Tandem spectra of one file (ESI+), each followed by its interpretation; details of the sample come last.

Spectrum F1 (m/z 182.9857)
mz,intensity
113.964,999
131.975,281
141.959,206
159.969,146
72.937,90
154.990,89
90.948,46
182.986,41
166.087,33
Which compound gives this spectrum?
Reads as inorganic or metal-containing ion. Confidence 0.80. tR 696 s.

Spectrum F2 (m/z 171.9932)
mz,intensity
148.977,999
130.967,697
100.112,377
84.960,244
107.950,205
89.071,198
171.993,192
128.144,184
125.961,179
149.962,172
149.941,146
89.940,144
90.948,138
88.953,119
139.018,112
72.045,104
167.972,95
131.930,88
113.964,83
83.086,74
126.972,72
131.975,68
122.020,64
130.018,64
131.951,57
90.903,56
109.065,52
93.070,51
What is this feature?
Reads as inorganic or metal-containing ion. Confidence 0.80. tR 697 s.

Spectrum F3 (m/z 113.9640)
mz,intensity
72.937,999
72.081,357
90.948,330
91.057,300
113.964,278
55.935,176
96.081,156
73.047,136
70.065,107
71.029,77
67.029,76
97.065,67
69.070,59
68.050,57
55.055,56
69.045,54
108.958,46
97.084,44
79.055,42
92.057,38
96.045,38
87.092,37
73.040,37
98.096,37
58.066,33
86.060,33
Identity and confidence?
Likely iron adduct ion: FeC2H4NO+. Confidence 0.97. tR 700 s.

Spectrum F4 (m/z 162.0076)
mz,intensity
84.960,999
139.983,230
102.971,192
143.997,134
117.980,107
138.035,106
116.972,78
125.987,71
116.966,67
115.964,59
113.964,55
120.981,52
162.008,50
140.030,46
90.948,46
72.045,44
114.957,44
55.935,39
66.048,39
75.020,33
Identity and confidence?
Reads as inorganic or metal-containing ion. Confidence 0.80. tR 698 s.

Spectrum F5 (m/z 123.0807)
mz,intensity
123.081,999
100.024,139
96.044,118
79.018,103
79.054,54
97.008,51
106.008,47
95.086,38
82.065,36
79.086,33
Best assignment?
Composition C8H11O+; not identified further. A better scan would help confirm this. tR 696 s.

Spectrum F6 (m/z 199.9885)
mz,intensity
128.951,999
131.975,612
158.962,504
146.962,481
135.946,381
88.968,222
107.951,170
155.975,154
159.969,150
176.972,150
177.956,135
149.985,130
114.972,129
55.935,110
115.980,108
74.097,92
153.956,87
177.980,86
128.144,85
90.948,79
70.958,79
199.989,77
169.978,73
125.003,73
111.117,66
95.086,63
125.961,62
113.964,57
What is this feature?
Reads as inorganic or metal-containing ion. Confidence 0.80. tR 702 s.

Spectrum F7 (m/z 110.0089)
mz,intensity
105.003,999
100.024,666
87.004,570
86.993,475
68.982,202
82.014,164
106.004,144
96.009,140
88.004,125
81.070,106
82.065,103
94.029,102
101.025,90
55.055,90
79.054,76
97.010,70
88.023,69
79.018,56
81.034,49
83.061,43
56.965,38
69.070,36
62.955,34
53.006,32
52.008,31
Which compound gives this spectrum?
Likely magnesium adduct ion: MgC3H4NO2+. Confidence 0.96. tR 699 s.

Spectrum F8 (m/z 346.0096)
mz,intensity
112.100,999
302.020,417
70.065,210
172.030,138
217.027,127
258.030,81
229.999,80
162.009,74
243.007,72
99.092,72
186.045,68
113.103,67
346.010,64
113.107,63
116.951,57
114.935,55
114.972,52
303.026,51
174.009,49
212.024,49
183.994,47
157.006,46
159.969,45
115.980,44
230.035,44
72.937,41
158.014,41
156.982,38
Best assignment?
Losses from the precursor: CO2 to 302.020. By mass alone: 113.107 C6H13N2+, 99.092 C5H11N2+, 70.065 C4H8N+. No confident formula. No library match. tR 706 s.

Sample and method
Source: Rattus norvegicus
Instrument: Q Exactive
Sex: male
Dataset: Nicotine Feeding Response Metabolomics
MassIVE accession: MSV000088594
